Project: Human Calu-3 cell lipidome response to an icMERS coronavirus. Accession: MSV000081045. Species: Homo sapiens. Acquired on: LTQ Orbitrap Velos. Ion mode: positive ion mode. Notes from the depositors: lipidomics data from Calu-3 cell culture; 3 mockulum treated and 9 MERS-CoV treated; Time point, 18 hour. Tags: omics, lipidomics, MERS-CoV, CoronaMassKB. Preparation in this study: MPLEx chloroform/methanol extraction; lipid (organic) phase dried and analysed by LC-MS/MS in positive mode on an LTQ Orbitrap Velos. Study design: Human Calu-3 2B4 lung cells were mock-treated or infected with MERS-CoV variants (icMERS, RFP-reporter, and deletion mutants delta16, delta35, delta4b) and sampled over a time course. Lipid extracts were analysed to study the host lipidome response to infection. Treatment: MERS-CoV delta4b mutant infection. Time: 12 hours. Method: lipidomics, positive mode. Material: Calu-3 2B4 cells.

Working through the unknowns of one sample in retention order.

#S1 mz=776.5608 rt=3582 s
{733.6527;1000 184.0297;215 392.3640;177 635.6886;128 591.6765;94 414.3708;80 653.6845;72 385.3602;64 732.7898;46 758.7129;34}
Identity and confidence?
Best ion formula, uncertain: C45H79NO7P+. A better scan would help confirm this. Much of the strong signal is not assigned to this ion.

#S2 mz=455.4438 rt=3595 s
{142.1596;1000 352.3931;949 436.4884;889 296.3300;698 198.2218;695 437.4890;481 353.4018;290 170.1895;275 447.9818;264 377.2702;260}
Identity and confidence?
By mass alone: 142.1596 C9H20N+.

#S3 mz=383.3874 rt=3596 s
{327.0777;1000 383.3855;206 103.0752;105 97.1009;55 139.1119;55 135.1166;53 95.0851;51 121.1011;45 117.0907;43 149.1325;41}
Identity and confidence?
Likely formula C25H50O2 ([M+H]+, ion C25H51O2+). Much of the strong signal is not assigned to this ion.

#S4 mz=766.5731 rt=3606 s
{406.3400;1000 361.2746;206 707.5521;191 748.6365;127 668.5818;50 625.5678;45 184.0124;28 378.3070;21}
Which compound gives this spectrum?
Ion formula C44H81NO7P+; adduct and structure open. A better scan would help confirm this. Much of the strong signal is not assigned to this ion.

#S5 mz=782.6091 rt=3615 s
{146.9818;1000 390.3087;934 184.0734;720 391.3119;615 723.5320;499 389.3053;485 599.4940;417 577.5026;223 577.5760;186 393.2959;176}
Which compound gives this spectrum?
Unassigned.

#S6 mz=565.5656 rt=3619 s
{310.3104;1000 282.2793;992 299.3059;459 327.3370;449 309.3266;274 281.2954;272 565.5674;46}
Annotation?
Likely N-[2-(hexadecanoylamino)ethyl]octadecanamide, CCCCCCCCCCCCCCCCCC(=O)NCCNC(=O)CCCCCCCCCCCCCCC or a close isomer (C36H72N2O2, [M+H]+). Likely class: Fatty Acyls.
Structure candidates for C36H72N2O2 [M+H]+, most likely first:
N-[2-(hexadecanoylamino)ethyl]octadecanamide, CCCCCCCCCCCCCCCCCC(=O)NCCNC(=O)CCCCCCCCCCCCCCC, p=0.73
other, p=0.27

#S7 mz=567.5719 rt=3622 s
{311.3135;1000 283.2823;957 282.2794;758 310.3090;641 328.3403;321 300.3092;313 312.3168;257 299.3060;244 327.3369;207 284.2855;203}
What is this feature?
Ion formula C36H73N2O2+; adduct and structure open. The selected precursor is its M+2 isotope peak.

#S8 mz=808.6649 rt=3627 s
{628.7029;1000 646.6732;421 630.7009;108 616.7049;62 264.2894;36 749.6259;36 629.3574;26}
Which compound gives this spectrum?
Ion formula C48H90NO8+; adduct and structure open. A better scan would help confirm this. Much of the strong signal is not assigned to this ion.

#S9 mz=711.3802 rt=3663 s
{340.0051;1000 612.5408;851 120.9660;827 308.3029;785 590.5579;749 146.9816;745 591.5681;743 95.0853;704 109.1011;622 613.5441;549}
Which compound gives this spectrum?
By mass alone: 109.1011 C8H13+, 95.0853 C7H11+.

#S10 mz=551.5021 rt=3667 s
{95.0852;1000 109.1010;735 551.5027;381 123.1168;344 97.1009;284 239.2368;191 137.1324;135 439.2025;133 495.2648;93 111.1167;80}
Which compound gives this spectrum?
Ion formula C35H67O4+; adduct and structure open. Likely class: Glycerolipids.

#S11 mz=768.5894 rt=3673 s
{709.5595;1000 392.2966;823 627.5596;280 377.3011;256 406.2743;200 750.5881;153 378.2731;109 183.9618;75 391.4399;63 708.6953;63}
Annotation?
Best ion formula, uncertain: C44H83NO7P+.

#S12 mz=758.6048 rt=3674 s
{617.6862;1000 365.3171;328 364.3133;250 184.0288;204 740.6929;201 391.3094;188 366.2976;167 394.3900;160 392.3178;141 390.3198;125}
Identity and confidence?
Best ion formula, uncertain: C43H85NO7P+. A better scan would help confirm this.

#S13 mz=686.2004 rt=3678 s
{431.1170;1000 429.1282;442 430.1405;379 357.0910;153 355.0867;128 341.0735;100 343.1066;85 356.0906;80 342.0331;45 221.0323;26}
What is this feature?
Reads as siloxane background ion. A better scan would help confirm this.

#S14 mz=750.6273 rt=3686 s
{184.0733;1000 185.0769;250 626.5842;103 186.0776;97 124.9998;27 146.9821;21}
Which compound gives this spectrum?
Best ion formula, uncertain: C42H87NO7P+. The selected precursor is its M+2 isotope peak.

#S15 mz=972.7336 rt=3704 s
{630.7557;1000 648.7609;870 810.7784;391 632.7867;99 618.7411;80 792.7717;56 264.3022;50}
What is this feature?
Ion formula C54H102NO13+; adduct and structure open. A better scan would help confirm this.

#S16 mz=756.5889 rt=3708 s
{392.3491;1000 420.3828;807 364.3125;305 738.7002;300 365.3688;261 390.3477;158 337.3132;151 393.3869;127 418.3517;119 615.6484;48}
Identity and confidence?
Ion formula C43H83NO7P+; adduct and structure open. A better scan would help confirm this.

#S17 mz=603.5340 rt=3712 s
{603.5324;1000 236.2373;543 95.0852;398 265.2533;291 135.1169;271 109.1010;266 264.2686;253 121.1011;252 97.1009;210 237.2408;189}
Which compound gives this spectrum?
Ion formula C39H71O4+; adduct and structure open. Likely class: Glycerolipids.

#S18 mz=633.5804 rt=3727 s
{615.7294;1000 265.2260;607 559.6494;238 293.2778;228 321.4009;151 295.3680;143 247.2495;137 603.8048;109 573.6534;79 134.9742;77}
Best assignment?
Best ion formula, uncertain: C41H77O4+. A better scan would help confirm this.

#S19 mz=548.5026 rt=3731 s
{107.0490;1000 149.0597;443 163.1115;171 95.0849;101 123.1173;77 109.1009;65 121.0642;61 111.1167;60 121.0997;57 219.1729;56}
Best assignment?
Best ion formula, uncertain: C35H66NO3+. A better scan would help confirm this.
Structure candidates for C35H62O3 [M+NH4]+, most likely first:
Irganox 1076, CCCCCCCCCCCCCCCCCCOC(=O)CCc1cc(C(C)(C)C)c(O)c(C(C)(C)C)c1, p=0.12
hexacosyl 3-(4-hydroxyphenyl)propanoate, CCCCCCCCCCCCCCCCCCCCCCCCCCOC(=O)CCc1ccc(O)cc1, p=0.05
other, p=0.83

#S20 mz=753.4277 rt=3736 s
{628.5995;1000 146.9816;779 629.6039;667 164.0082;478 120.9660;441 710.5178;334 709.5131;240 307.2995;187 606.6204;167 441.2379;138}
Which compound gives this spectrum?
No annotation.

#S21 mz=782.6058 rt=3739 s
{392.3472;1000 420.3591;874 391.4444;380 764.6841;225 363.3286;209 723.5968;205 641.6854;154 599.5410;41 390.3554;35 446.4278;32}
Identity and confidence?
Best ion formula, uncertain: C45H85NO7P+.

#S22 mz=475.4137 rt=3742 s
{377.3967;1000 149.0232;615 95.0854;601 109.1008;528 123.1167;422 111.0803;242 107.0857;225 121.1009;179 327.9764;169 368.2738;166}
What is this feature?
Best ion formula, uncertain: C31H55O3+. A better scan would help confirm this.

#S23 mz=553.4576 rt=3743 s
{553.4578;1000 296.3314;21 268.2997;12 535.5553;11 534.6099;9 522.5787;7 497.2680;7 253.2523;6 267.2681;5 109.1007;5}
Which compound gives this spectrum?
Best ion formula, uncertain: C35H62NaO3+. Another ion of the same compound would help confirm this.

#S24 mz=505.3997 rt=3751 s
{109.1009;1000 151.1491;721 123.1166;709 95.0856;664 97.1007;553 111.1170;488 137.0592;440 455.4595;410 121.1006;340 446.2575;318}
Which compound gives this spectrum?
Best ion formula, uncertain: C30H53N2O4+. A better scan would help confirm this.

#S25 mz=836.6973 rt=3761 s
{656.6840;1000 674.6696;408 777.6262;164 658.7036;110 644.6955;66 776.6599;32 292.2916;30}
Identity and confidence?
Losses from the precursor: C3H9N to 777.6262. Ion formula C50H94NO8+; adduct and structure open. Likely class: Sphingolipids. A better scan would help confirm this.

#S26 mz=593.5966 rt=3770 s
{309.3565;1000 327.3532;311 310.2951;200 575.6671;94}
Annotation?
Best ion formula, uncertain: C38H77N2O2+. A better scan would help confirm this. Much of the strong signal is not assigned to this ion.

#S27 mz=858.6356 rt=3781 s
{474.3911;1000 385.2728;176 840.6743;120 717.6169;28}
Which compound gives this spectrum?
Ion formula C51H89NO7P+; adduct and structure open. A better scan would help confirm this.

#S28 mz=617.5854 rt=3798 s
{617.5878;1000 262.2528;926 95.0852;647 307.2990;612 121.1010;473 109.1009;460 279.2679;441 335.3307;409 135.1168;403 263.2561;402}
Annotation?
Best ion formula, uncertain: C41H77O3+. A better scan would help confirm this.

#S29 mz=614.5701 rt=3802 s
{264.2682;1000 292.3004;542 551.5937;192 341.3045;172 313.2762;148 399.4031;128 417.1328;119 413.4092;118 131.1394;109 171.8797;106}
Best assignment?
Ion formula C37H76NO5+; adduct and structure open. Likely class: Glycerolipids. A better scan would help confirm this.

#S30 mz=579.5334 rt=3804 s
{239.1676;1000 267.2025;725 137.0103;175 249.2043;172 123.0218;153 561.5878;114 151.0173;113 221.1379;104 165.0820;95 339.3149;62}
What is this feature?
Ion formula C37H71O4+; adduct and structure open. A better scan would help confirm this.

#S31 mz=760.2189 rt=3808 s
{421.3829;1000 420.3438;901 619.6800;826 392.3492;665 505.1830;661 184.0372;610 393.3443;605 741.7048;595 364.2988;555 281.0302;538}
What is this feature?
Reads as siloxane background ion. A better scan would help confirm this.

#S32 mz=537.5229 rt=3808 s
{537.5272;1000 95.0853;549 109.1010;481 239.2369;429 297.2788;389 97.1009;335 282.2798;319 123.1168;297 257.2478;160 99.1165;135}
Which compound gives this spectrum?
Best ion formula, uncertain: C35H69O3+. Another ion of the same compound would help confirm this.

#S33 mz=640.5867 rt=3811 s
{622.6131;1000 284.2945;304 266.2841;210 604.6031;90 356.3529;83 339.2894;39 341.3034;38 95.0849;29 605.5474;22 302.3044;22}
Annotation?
Ion formula C39H78NO5+; adduct and structure open. Much of the strong signal is not assigned to this ion.

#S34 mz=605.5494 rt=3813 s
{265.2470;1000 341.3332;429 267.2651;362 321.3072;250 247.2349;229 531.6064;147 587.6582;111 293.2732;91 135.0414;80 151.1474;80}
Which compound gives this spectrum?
Best ion formula, uncertain: C39H73O4+. A better scan would help confirm this.
